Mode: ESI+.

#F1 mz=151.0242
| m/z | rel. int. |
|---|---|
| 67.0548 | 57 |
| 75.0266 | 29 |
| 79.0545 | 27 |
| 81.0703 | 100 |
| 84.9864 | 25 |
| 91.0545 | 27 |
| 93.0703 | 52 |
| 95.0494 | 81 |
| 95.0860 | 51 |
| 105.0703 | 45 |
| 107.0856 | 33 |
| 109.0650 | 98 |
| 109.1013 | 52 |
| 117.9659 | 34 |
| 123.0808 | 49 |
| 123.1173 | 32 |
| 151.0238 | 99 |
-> Unassigned. tR 4.1 min.

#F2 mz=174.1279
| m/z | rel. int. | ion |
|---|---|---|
| 57.0706 | 16 | C4H9+ |
| 73.9694 | 2 |  |
| 88.0218 | 2 |  |
| 89.9404 | 3 |  |
| 89.9641 | 14 |  |
| 90.9471 | 2 |  |
| 107.9744 | 2 |  |
| 114.0553 | 2 |  |
| 117.9587 | 8 |  |
| 118.0651 | 8 | C8H8N+ (C4H8 lost) |
| 132.0807 | 26 | C9H10N+ (C3H6 lost) |
| 135.9692 | 7 |  |
| 144.0806 | 4 | C10H10N+ (C2H6 lost) |
| 145.0883 | 5 | C10H11N+• |
| 146.0967 | 3 | C10H12N+ (C2H4 lost) |
| 158.0962 | 3 | C11H12N+ (CH4 lost) |
| 159.1038 | 8 | C11H13N+• |
| 174.1277 | 100 | C12H16N+ precursor |
-> Tentatively 2,2,4-Trimethyl-1,2-dihydroquinoline, CC1=CC(C)(C)Nc2ccccc21 (C12H15N, [M+H]+). tR 4.1 min.
Possible structures for C12H15N [M+H]+ (probability): 2,2,4-Trimethyl-1,2-dihydroquinoline, CC1=CC(C)(C)Nc2ccccc21 (65%) | 3-tert-butyl-1H-indole, CC(C)(C)c1c[nH]c2ccccc12 (6%) | 2-tert-butyl-3H-indole, CC(C)(C)C1=Nc2ccccc2C1 (4%) | none of these (25%)

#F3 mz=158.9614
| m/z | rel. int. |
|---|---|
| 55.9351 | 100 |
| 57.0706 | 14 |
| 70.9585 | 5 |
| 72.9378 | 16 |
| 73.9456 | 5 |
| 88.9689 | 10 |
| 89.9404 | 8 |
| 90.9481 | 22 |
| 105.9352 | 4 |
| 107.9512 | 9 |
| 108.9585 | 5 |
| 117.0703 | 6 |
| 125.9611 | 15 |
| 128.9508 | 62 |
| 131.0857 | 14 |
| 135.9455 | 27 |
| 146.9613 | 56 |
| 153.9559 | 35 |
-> Likely inorganic or metal-containing ion. tR 4.2 min.

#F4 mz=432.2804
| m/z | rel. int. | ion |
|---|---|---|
| 70.0657 | 6 |  |
| 72.0812 | 5 |  |
| 74.0970 | 5 |  |
| 86.0972 | 6 |  |
| 87.0444 | 4 | C4H7O2+ |
| 89.0602 | 100 | C4H9O2+ (piece *CCOCCO) |
| 133.0861 | 40 | C6H13O3+ (piece *CCOCCOCCO) |
| 136.0766 | 4 |  |
| 177.1116 | 11 | C8H17O4+ (piece *CCOCCOCCOCCO) |
| 217.8868 | 5 |  |
| 217.9127 | 12 |  |
-> Likely Nonaethylene glycol, OCCOCCOCCOCCOCCOCCOCCOCCOCCO (C18H38O10, [M+NH4]+). Likely class: Organooxygen compounds. tR 4.3 min.
Possible structures for C18H38O10 [M+NH4]+ (probability): Nonaethylene glycol, OCCOCCOCCOCCOCCOCCOCCOCCOCCO (84%) | none of these (16%)

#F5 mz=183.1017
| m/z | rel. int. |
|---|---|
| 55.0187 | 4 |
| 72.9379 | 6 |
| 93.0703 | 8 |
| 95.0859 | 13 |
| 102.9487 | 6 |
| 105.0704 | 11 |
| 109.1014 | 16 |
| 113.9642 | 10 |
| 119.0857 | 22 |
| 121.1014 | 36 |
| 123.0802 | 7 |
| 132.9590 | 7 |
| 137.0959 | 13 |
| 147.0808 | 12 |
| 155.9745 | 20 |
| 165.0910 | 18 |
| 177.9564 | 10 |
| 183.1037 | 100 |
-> Losses from the precursor: H2O to 165.0910, CH2O2 to 137.0959, CH2O2 + H2O to 119.0857, C2H2O3 to 109.1014. Low-mass fragments fit 121.1014 C9H13+, 119.0857 C9H11+, 109.1014 C8H13+, 105.0704 C8H9+, 95.0859 C7H11+, 93.0703 C7H9+. tR 4.4 min.

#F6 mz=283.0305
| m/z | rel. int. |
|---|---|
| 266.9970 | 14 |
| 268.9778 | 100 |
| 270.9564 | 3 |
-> Likely inorganic or metal-containing ion. tR 4.4 min.

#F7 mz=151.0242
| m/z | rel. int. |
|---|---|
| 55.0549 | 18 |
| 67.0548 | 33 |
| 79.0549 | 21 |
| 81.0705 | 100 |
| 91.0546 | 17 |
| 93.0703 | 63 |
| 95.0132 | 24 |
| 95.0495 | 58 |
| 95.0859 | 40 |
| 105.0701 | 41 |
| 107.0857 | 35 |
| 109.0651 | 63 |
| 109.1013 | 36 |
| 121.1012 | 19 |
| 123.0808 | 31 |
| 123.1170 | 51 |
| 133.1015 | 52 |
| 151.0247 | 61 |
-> Ion formula probably C4H7O6+. Possibly formed in the source. Some main peaks are unassigned, so the spectrum may be mixed. tR 4.4 min.

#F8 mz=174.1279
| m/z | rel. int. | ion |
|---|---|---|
| 57.0705 | 13 | C4H9+ |
| 72.9375 | 2 |  |
| 73.9695 | 2 |  |
| 89.9403 | 2 |  |
| 89.9643 | 10 |  |
| 106.0658 | 2 | C7H8N+ (C5H8 lost) |
| 107.9506 | 3 |  |
| 107.9745 | 2 |  |
| 117.9587 | 6 |  |
| 118.0652 | 5 | C8H8N+ (C4H8 lost) |
| 130.0661 | 2 | C9H8N+ (C3H8 lost) |
| 132.0808 | 23 | C9H10N+ (C3H6 lost) |
| 135.9690 | 6 |  |
| 144.0808 | 4 | C10H10N+ (C2H6 lost) |
| 145.0885 | 6 | C10H11N+• |
| 146.0595 | 2 |  |
| 159.1041 | 6 | C11H13N+• |
| 174.1277 | 100 | C12H16N+ precursor |
-> Tentatively 2,2,4-Trimethyl-1,2-dihydroquinoline, CC1=CC(C)(C)Nc2ccccc21 (C12H15N, [M+H]+). tR 4.5 min.
Possible structures for C12H15N [M+H]+ (probability): 2,2,4-Trimethyl-1,2-dihydroquinoline, CC1=CC(C)(C)Nc2ccccc21 (64%) | 3-tert-butyl-1H-indole, CC(C)(C)c1c[nH]c2ccccc12 (6%) | 2-tert-butyl-3H-indole, CC(C)(C)C1=Nc2ccccc2C1 (4%) | none of these (26%)

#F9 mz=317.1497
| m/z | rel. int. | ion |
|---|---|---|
| 74.0969 | 4 |  |
| 229.1337 | 5 | C14H17N2O+ (C3H4O3 lost) |
| 243.1500 | 6 | C15H19N2O+ (C2H2O3 lost) |
| 256.1208 | 3 |  |
| 257.1275 | 6 |  |
| 271.1440 | 100 | C16H19N2O2+ (CH2O2 lost) |
| 289.1545 | 23 | C16H21N2O3+ (CO lost) |
| 299.1390 | 42 | C17H19N2O3+ (H2O lost) |
| 317.1493 | 77 | C17H21N2O4+ precursor |
-> Likely formula C17H20N2O4 ([M+H]+, ion C17H21N2O4+). tR 4.5 min.

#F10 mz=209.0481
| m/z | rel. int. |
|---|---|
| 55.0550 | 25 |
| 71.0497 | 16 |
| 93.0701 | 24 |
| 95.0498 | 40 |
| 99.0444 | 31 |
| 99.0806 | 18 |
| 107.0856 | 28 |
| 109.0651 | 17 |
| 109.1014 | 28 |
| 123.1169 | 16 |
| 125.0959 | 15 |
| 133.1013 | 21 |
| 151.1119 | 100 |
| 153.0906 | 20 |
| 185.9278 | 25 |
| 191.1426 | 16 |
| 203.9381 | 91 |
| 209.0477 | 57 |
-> Likely inorganic or metal-containing ion. A better scan would help confirm this. tR 4.5 min.

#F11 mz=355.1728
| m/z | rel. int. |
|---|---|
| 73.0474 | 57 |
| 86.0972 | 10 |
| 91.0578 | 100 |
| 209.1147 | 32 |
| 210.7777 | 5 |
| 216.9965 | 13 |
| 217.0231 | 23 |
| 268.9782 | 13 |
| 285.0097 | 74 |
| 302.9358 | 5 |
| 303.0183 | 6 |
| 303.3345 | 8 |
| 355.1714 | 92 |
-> Likely siloxane background ion. tR 4.7 min.

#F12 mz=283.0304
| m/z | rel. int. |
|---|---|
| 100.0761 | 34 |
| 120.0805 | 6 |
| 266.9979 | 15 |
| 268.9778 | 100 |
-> Likely inorganic or metal-containing ion. tR 4.8 min.

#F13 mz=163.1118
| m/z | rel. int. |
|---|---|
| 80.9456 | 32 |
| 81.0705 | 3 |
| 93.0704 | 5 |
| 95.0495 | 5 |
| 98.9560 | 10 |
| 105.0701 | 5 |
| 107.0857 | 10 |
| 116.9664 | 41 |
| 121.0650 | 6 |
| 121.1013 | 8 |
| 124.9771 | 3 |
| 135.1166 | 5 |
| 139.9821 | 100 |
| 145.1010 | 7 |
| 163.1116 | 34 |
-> Ion formula probably C11H15O+. Some main peaks are unassigned, so the spectrum may be mixed. tR 4.8 min.

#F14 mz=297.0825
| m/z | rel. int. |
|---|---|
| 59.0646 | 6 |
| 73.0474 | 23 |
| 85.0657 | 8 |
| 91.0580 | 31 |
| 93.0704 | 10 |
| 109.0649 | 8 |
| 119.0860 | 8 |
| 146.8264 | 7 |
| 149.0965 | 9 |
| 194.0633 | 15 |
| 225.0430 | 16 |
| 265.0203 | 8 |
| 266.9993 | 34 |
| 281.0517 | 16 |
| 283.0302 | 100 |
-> Reads as iron adduct ion (FeC10H25O4S+). tR 4.8 min.

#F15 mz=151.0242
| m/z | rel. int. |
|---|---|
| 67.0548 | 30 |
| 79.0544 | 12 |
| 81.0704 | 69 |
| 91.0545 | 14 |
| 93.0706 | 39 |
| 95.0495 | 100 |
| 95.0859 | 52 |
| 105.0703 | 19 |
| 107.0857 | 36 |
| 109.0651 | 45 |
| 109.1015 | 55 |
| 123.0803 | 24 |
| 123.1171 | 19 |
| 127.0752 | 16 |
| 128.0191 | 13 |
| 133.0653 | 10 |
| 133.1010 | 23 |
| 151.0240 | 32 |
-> Not annotated. tR 5.0 min.

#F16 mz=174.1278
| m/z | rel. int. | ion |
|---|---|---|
| 57.0706 | 11 | C4H9+ |
| 61.9927 | 2 |  |
| 73.9931 | 2 |  |
| 89.9641 | 10 |  |
| 90.9480 | 2 |  |
| 106.0655 | 2 | C7H8N+ (C5H8 lost) |
| 114.0550 | 2 |  |
| 117.9589 | 4 |  |
| 118.0651 | 8 | C8H8N+ (C4H8 lost) |
| 132.0807 | 24 | C9H10N+ (C3H6 lost) |
| 135.9694 | 3 |  |
| 144.0809 | 2 | C10H10N+ (C2H6 lost) |
| 145.0885 | 4 | C10H11N+• |
| 146.0598 | 2 |  |
| 146.0964 | 3 | C10H12N+ (C2H4 lost) |
| 158.0971 | 3 | C11H12N+ (CH4 lost) |
| 159.1040 | 7 | C11H13N+• |
| 174.1277 | 100 | C12H16N+ precursor |
-> Tentatively 2,2,4-Trimethyl-1,2-dihydroquinoline, CC1=CC(C)(C)Nc2ccccc21 (C12H15N, [M+H]+). tR 5.0 min.
Possible structures for C12H15N [M+H]+ (probability): 2,2,4-Trimethyl-1,2-dihydroquinoline, CC1=CC(C)(C)Nc2ccccc21 (64%) | 3-tert-butyl-1H-indole, CC(C)(C)c1c[nH]c2ccccc12 (6%) | 2-tert-butyl-3H-indole, CC(C)(C)C1=Nc2ccccc2C1 (4%) | none of these (26%)

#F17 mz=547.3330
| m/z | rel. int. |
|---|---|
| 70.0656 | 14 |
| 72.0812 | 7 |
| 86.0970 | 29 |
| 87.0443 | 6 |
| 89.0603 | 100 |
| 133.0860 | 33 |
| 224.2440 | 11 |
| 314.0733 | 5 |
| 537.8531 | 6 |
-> Low-mass fragments fit 133.0860 C6H13O3+, 89.0603 C4H9O2+, 87.0443 C4H7O2+, 86.0970 C5H12N+, 72.0812 C4H10N+, 70.0656 C4H8N+. Commonly read as 133.0860 (polyethylene glycol unit), 89.0603 (polyethylene glycol unit), 86.0970 (leucine or isoleucine immonium), though other structures fit. tR 5.1 min.

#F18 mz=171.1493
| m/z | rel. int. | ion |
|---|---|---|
| 55.0549 | 11 | C4H7+ |
| 72.0450 | 86 | C3H6NO+ (C6H13N lost) |
| 83.0861 | 24 | C6H11+ (C3H8N2O lost) |
| 89.0715 | 100 | C3H9N2O+ (C6H10 lost) |
| 107.0859 | 5 | C8H11+ (CH8N2O lost) |
| 153.0915 | 4 |  |
| 171.1493 | 92 | C9H19N2O+ precursor |
-> Likely formula C9H18N2O ([M+H]+, ion C9H19N2O+). tR 5.2 min.
Possible structures for C9H18N2O [M+H]+ (probability): 3-Cyclohexyl-1,1-dimethylurea, CN(C)C(=O)NC1CCCCC1 (28%) | none of these (72%)

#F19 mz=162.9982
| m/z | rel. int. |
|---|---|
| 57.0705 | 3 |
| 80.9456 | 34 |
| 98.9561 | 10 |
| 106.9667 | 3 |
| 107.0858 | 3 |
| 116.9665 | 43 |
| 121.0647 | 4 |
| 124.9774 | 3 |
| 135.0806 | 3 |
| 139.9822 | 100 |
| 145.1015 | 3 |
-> Likely inorganic or metal-containing ion. tR 5.2 min.

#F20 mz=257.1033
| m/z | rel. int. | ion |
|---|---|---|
| 186.1026 | 62 | C11H12N3+ (C2HNO2 lost) |
| 214.0974 | 30 | C12H12N3O+ (HNCO lost) |
| 257.1031 | 100 | C13H13N4O2+ precursor |
-> Likely Lumiflavin, Cc1cc2nc3c(O)nc(=O)nc-3n(C)c2cc1C (C13H12N4O2, [M+H]+). Likely class: Pteridines and derivatives. tR 5.2 min.
Possible structures for C13H12N4O2 [M+H]+ (probability): Lumiflavin, Cc1cc2nc3c(O)nc(=O)nc-3n(C)c2cc1C (82%) | none of these (18%)

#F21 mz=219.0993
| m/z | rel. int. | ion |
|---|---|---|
| 81.0702 | 19 | C6H9+ |
| 105.0702 | 14 | C8H9+ |
| 107.0856 | 15 | C8H11+ |
| 109.1016 | 14 | C8H13+ |
| 119.0858 | 27 | C9H11+ |
| 121.1010 | 18 | C9H13+ (C2H3NaO3 lost) |
| 133.1012 | 14 | C10H13+ (CH3NaO3 lost) |
| 145.1010 | 17 | C11H13+ (H3NaO3 lost) |
| 159.1166 | 22 |  |
| 161.0961 | 16 | C11H13O+ (H3NaO2 lost) |
| 161.1325 | 15 |  |
| 163.1120 | 13 |  |
| 172.9925 | 16 |  |
| 195.9434 | 14 |  |
| 196.0098 | 14 |  |
| 201.1637 | 16 |  |
| 203.1433 | 57 |  |
| 219.0985 | 100 | C11H16NaO3+ precursor |
-> The ion is C11H16NaO3+. Likely class: Benzofurans. This ion alone may not settle the call. tR 5.2 min.

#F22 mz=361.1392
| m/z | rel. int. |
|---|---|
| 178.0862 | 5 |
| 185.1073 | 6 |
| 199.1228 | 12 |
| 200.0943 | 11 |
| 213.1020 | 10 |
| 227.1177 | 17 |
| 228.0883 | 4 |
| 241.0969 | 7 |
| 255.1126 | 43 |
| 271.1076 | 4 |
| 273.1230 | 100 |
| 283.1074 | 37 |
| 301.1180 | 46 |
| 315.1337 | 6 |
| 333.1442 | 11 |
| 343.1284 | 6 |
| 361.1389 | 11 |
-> Likely formula C18H20N2O6 ([M+H]+, ion C18H21N2O6+). tR 5.3 min.

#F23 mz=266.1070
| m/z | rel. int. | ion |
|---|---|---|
| 134.0462 | 3 |  |
| 182.0494 | 100 | C6H8N5S+ (piece *Nc1nc(SC)nc2nc[nH]c12) |
| 231.0698 | 6 | C11H11N4S+ (H2O + NH3 lost) |
| 248.0963 | 12 | C11H14N5S+ (H2O lost) |
| 266.1067 | 33 | C11H16N5OS+ precursor |
-> Likely CSc1nc(NCC=C(C)CO)c2[nH]cnc2n1 (C11H15N5OS, [M+H]+). Likely class: Imidazopyrimidines. tR 5.3 min.
Possible structures for C11H15N5OS [M+H]+ (probability): CSc1nc(NCC=C(C)CO)c2[nH]cnc2n1 (80%) | none of these (20%)

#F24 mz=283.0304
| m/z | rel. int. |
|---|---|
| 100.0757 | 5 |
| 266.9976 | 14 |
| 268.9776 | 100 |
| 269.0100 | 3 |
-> Likely inorganic or metal-containing ion. tR 5.4 min.

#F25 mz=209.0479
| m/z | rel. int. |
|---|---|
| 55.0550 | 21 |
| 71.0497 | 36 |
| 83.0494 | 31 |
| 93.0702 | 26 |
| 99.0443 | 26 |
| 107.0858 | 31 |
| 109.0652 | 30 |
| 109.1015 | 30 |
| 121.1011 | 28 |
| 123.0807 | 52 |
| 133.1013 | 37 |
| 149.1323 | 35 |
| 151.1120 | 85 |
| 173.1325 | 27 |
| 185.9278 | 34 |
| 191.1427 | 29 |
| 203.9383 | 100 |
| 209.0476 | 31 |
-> Likely inorganic or metal-containing ion. A better scan would help confirm this. tR 5.4 min.

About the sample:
Sample origin: Phormidium molle SAG 26.99
MS platform: Q Exactive HF
Study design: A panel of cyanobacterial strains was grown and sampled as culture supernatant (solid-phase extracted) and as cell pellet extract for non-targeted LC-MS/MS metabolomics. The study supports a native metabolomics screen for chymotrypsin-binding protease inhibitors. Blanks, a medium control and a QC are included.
Material: culture supernatant (SPE)
Extract: solid-phase extraction of supernatant
Method: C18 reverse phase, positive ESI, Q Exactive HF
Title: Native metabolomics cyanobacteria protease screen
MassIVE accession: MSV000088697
